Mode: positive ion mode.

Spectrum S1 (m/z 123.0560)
Tall, >33% at m/z 80.0502 [C5H6N+ (HNCO lost)], 123.0555 [C6H7N2O+ (precursor)].
Medium, 8-33% at m/z 78.0337 [C5H4N+ (CH3NO lost)], 96.0469.
Short, <8% at m/z 82.0665, 83.0589, 105.0673.
ID: [M+H]+ of C6H6N2O, probably Nicotinamide, NC(=O)c1cccnc1. tR 6.4 min.
Candidates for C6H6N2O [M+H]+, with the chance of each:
- Nicotinamide, NC(=O)c1cccnc1 (0.88)
- other (0.12)

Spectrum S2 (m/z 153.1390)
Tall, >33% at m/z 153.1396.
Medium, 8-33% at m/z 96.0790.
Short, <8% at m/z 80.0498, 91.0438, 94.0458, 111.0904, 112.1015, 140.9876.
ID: Ion formula C9H17N2+; adduct and structure open. tR 6.6 min.

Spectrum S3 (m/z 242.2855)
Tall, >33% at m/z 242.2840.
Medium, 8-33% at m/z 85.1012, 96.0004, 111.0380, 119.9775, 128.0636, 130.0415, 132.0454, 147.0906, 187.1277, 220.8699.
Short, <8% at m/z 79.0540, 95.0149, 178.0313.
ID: Ion formula probably C16H36N+. A better scan would help confirm this. tR 6.7 min.

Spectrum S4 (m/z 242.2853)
Tall, >33% at m/z 242.2844 [C16H36N+ (precursor)].
Medium, 8-33% at m/z 85.1007 [C6H13+], 149.0488.
ID: Ion formula C16H36N+; adduct and structure open. A better scan would help confirm this. tR 7.0 min.

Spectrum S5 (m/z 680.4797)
Tall, >33% at m/z 251.0519, 327.0788, 383.1432 [C22H24O4P+], 439.2056 [C26H32O4P+], 495.2693 [C30H40O4P+], 551.3309 [C34H48O4P+], 607.3917 [C38H56O4P+ (C4H11N lost)], 663.4603 [C42H64O4P+ (NH3 lost)].
Medium, 8-33% at m/z 147.1192, 328.0837, 440.2119, 496.2654 [C29H39NO4P+], 608.4082, 664.4590.
ID: [M+NH4]+ of C42H63O4P; best candidate, uncertain: Tris(2,4-di-tert-butylphenyl)phosphate, CC(C)(C)c1ccc(OP(=O)(Oc2ccc(C(C)(C)C)cc2C(C)(C)C)Oc2ccc(C(C)(C)C)cc2C(C)(C)C)c(C(C)(C)C)c1. Class: Organic phosphoric acids and derivatives. tR 7.2 min.
Candidates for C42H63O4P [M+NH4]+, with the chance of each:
- Tris(2,4-di-tert-butylphenyl)phosphate, CC(C)(C)c1ccc(OP(=O)(Oc2ccc(C(C)(C)C)cc2C(C)(C)C)Oc2ccc(C(C)(C)C)cc2C(C)(C)C)c(C(C)(C)C)c1 (0.70)
- other (0.30)

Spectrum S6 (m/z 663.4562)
Tall, >33% at m/z 251.0491, 327.0814, 383.1411 [C22H24O4P+], 439.2032 [C26H32O4P+], 495.2679 [C30H40O4P+], 551.3318 [C34H48O4P+].
Medium, 8-33% at m/z 147.1173 [C11H15+], 328.0868, 384.1493, 440.2085, 496.2690, 552.3324, 607.3925 [C38H56O4P+ (C4H8 lost)], 663.4515 [C42H64O4P+ (precursor)].
ID: [M+H]+ of C42H63O4P, probably Tris(2,4-di-tert-butylphenyl)phosphate, CC(C)(C)c1ccc(OP(=O)(Oc2ccc(C(C)(C)C)cc2C(C)(C)C)Oc2ccc(C(C)(C)C)cc2C(C)(C)C)c(C(C)(C)C)c1. Class: Organic phosphoric acids and derivatives. tR 7.2 min.
Candidates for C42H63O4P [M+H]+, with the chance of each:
- Tris(2,4-di-tert-butylphenyl)phosphate, CC(C)(C)c1ccc(OP(=O)(Oc2ccc(C(C)(C)C)cc2C(C)(C)C)Oc2ccc(C(C)(C)C)cc2C(C)(C)C)c(C(C)(C)C)c1 (0.81)
- other (0.19)

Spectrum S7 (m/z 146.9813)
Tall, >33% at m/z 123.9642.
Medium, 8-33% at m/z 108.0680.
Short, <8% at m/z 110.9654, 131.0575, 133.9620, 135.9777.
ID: Reads as inorganic or metal-containing ion. A better scan would help confirm this. tR 7.2 min.

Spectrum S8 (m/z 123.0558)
Tall, >33% at m/z 80.0493 [C5H6N+ (HNCO lost)], 123.0560 [C6H7N2O+ (precursor)].
Medium, 8-33% at m/z 78.0332 [C5H4N+ (CH3NO lost)], 83.0606, 96.0454 [C5H6NO+ (HCN lost)], 106.0313, 107.0587.
Short, <8% at m/z 80.0276, 81.0508, 81.0709, 84.0558, 105.0426, 110.0582.
ID: [M+H]+ of C6H6N2O, probably Nicotinamide, NC(=O)c1cccnc1. Class: Pyridines and derivatives. A better scan would help confirm this. tR 7.3 min.
Candidates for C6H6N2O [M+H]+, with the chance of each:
- Nicotinamide, NC(=O)c1cccnc1 (0.83)
- Isonicotinamide, NC(=O)c1ccncc1 (0.05)
- other (0.12)

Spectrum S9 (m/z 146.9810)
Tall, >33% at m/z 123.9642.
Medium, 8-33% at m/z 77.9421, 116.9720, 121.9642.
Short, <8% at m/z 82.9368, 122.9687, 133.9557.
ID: Reads as inorganic or metal-containing ion. tR 7.8 min.

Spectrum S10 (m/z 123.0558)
Tall, >33% at m/z 80.0486 [C5H6N+ (HNCO lost)], 83.0605, 96.0460 [C5H6NO+ (HCN lost)], 123.0566 [C6H7N2O+ (precursor)].
Medium, 8-33% at m/z 78.0349 [C5H4N+ (CH3NO lost)], 81.0514, 96.0806, 100.9488, 105.0459 [C6H5N2+ (H2O lost)], 106.0689, 121.0374.
Short, <8% at m/z 82.0643, 98.9524.
ID: [M+H]+ of C6H6N2O, probably Nicotinamide, NC(=O)c1cccnc1. Class: Pyridines and derivatives. A better scan would help confirm this. tR 7.8 min.
Candidates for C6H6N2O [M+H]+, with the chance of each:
- Nicotinamide, NC(=O)c1cccnc1 (0.82)
- Isonicotinamide, NC(=O)c1ccncc1 (0.05)
- other (0.13)

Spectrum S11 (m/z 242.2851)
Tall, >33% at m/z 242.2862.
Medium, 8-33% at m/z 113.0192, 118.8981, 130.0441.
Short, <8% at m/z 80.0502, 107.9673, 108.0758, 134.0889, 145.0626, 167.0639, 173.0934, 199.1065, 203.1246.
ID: Ion formula probably C16H36N+. A better scan would help confirm this. tR 8.4 min.

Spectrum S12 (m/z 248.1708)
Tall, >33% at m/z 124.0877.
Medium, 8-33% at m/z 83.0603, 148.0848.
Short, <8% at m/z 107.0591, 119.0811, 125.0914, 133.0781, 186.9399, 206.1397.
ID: Ion formula C12H19N6+; adduct and structure open. The selected precursor is its M+1 isotope peak. tR 8.6 min.

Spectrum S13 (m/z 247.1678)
Tall, >33% at m/z 124.0880 [C6H10N3+].
Medium, 8-33% at m/z 83.0610 [C4H7N2+], 107.0607 [C6H7N2+], 148.0883 [C8H10N3+ (C4H9N3 lost)], 165.1149 [C8H13N4+ (C4H6N2 lost)].
Short, <8% at m/z 125.0907.
ID: Ion formula probably C12H19N6+. tR 8.8 min.

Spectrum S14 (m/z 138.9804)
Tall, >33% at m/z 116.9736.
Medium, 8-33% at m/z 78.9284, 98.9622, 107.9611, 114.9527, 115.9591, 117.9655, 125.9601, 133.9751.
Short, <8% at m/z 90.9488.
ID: Reads as inorganic or metal-containing ion. A better scan would help confirm this. tR 8.8 min.

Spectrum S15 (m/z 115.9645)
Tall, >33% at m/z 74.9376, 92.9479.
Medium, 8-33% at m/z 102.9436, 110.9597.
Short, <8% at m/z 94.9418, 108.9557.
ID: Reads as inorganic or metal-containing ion. tR 8.9 min.

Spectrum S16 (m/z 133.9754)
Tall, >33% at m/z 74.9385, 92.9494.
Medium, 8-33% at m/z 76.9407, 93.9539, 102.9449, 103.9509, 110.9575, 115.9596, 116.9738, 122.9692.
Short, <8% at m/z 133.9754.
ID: Reads as inorganic or metal-containing ion. tR 8.9 min.

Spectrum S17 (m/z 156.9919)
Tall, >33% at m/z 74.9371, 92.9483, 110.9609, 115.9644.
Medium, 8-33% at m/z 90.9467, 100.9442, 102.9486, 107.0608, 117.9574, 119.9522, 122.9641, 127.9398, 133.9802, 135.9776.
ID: Reads as inorganic or metal-containing ion. tR 8.9 min.

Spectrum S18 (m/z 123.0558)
Tall, >33% at m/z 80.0497 [C5H6N+ (HNCO lost)], 123.0553 [C6H7N2O+ (precursor)].
Medium, 8-33% at m/z 96.0444 [C5H6NO+ (HCN lost)], 99.9480.
Short, <8% at m/z 78.0309, 83.0585, 90.9443, 95.0564, 97.0484, 100.9445, 107.0560, 108.9592, 113.9640, 117.9612.
ID: C6H7N2O+; most likely C6H6N2O as [M+H]+. No structure assigned. A better scan would help confirm this. tR 8.9 min.
Candidates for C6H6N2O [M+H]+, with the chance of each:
- Nicotinamide, NC(=O)c1cccnc1 (0.35)
- Isonicotinamide, NC(=O)c1ccncc1 (0.07)
- other (0.58)

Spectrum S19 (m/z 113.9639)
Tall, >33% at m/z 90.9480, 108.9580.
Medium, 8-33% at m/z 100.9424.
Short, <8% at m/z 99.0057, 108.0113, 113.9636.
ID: Reads as inorganic or metal-containing ion. tR 9.0 min.

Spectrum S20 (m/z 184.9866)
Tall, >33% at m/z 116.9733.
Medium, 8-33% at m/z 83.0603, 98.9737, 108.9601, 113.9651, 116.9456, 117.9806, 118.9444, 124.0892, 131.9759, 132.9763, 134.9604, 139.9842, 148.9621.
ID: Reads as inorganic or metal-containing ion. A better scan would help confirm this. tR 9.0 min.

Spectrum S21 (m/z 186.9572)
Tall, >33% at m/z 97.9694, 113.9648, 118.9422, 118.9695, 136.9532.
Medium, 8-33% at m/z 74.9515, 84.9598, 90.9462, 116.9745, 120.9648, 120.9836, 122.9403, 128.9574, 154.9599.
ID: Ion formula probably C4H5Cl2O4+. A better scan would help confirm this. Much of the strong signal is not assigned to this ion. tR 9.1 min.

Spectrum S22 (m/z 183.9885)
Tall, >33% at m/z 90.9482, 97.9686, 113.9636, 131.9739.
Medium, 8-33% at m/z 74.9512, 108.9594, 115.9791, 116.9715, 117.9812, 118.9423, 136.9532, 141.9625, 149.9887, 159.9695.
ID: Reads as inorganic or metal-containing ion. tR 9.2 min.

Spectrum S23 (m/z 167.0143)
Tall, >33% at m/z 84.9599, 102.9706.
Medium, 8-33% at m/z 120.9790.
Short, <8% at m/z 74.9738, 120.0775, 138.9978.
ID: Reads as inorganic or metal-containing ion. tR 9.2 min.

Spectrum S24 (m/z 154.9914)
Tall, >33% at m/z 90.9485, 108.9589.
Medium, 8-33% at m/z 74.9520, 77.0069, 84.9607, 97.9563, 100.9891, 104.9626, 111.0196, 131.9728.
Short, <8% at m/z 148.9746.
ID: Reads as inorganic or metal-containing ion. A better scan would help confirm this. tR 9.2 min.

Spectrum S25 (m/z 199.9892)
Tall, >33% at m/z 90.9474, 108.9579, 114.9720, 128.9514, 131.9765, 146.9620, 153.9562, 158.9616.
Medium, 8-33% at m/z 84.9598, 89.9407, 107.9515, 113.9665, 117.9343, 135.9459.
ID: Reads as inorganic or metal-containing ion. tR 9.3 min.

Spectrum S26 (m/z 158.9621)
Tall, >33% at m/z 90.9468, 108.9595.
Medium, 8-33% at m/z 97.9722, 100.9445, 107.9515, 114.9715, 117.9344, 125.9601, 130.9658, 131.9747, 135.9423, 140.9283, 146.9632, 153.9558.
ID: Reads as inorganic or metal-containing ion. tR 9.4 min.

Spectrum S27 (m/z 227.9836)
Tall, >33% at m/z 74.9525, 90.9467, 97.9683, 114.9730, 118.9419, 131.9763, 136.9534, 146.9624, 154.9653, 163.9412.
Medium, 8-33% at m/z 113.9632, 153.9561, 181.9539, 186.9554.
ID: Reads as inorganic or metal-containing ion. tR 9.4 min.

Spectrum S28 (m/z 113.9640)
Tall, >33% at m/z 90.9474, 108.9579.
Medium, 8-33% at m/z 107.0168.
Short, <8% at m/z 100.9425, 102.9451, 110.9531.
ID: Reads as iron adduct ion (FeC2H4NO+). tR 9.5 min.

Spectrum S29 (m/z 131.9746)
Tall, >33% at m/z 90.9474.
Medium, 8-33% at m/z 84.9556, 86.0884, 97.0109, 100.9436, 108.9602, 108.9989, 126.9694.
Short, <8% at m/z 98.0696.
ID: Reads as inorganic or metal-containing ion. tR 9.5 min.

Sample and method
Instrument: maXis
Study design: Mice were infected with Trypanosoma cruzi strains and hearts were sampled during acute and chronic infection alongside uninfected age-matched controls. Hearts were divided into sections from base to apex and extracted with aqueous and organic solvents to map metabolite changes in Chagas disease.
Sample metadata: run type: blank
Dataset: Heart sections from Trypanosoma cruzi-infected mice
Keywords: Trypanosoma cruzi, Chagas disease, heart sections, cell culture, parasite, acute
